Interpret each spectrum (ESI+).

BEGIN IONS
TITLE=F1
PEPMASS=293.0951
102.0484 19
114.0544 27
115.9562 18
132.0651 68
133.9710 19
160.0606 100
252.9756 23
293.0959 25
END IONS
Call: EDTA, O=C(O)CN(CCN(CC(=O)O)CC(=O)O)CC(=O)O; C10H16N2O8, [M+H]+. No standard was run. Eluted at 264 s.

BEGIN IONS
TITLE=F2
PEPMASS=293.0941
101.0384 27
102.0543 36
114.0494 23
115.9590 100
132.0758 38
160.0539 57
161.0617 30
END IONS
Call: The ion is C10H17N2O8+. A better scan would help confirm this. Much of the strong signal is not assigned to this ion. Eluted at 268 s.

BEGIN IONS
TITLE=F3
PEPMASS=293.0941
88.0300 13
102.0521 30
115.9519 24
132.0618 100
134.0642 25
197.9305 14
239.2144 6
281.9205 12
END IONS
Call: The ion is C10H17N2O8+. A better scan would help confirm this. Eluted at 269 s.

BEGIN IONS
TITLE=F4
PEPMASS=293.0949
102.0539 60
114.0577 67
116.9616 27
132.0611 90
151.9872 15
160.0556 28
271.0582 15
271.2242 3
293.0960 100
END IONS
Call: The ion is C10H17N2O8+. A better scan would help confirm this. Much of the strong signal is not assigned to this ion. Eluted at 271 s.

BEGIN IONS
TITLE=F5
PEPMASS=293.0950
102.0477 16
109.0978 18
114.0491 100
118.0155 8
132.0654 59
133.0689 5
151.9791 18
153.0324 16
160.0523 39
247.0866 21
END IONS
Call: The ion is C10H17N2O8+. A better scan would help confirm this. Eluted at 274 s.

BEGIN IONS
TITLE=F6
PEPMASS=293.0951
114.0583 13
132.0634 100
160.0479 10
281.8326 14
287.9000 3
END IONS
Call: The ion is C10H17N2O8+. A better scan would help confirm this. Eluted at 275 s.

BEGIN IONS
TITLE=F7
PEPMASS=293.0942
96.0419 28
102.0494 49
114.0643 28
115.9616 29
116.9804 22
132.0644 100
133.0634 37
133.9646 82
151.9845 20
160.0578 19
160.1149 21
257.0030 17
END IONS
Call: Tentatively EDTA, O=C(O)CN(CCN(CC(=O)O)CC(=O)O)CC(=O)O (C10H16N2O8, [M+H]+). Eluted at 276 s.

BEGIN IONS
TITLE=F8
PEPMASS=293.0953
114.0471 52
115.9510 27
122.0467 10
132.0643 100 C5H10NO3+ loss of C5H7NO5
133.0591 15 C4H9N2O3+ loss of C6H8O5
160.0598 23 C6H10NO4+ loss of C4H7NO4
293.0939 34 precursor
END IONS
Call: Likely EDTA, O=C(O)CN(CCN(CC(=O)O)CC(=O)O)CC(=O)O (C10H16N2O8, [M+H]+). Class: Carboxylic acids and derivatives. A better scan would help confirm this. Estimated probability 0.80. Eluted at 280 s.
Ranked candidates for C10H16N2O8 [M+H]+: EDTA, O=C(O)CN(CCN(CC(=O)O)CC(=O)O)CC(=O)O 0.80 | not listed 0.20

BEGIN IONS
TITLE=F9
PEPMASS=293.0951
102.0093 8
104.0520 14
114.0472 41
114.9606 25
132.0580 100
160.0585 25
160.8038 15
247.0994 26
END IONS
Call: The ion is C10H17N2O8+. A better scan would help confirm this. Eluted at 281 s.

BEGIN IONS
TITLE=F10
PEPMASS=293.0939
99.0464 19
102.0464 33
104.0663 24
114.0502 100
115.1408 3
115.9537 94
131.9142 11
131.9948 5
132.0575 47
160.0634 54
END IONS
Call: Tentative composition C10H17N2O8+. A better scan would help confirm this. Much of the strong signal is not assigned to this ion. Eluted at 283 s.

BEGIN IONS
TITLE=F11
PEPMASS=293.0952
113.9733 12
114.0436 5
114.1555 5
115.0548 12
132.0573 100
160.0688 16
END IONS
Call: Tentative composition C10H17N2O8+. A better scan would help confirm this. Eluted at 284 s.

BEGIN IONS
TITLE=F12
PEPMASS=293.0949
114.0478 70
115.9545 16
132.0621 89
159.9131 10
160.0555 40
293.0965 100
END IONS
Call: Tentative composition C10H17N2O8+. A better scan would help confirm this. Eluted at 287 s.

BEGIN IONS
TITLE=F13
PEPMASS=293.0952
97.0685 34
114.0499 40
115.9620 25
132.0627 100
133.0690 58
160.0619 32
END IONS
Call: The ion is C10H17N2O8+. A better scan would help confirm this. Eluted at 288 s.

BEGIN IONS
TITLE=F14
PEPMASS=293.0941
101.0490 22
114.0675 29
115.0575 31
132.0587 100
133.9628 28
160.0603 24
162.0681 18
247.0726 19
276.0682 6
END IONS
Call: Tentative composition C10H17N2O8+. A better scan would help confirm this. Much of the strong signal is not assigned to this ion. Eluted at 290 s.

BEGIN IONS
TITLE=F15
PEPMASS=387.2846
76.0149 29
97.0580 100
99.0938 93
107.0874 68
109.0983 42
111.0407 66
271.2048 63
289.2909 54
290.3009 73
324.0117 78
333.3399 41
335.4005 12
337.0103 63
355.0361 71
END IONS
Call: Tentative composition C25H39O3+. A better scan would help confirm this. Much of the strong signal is not assigned to this ion. Eluted at 293 s.

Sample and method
Mass spectrometer: micrOTOF-Q II
This injection: run type: blank
Dataset: Study on the metabolomics and lipidomics approach of cells infected by SARS-CoV-2 virus
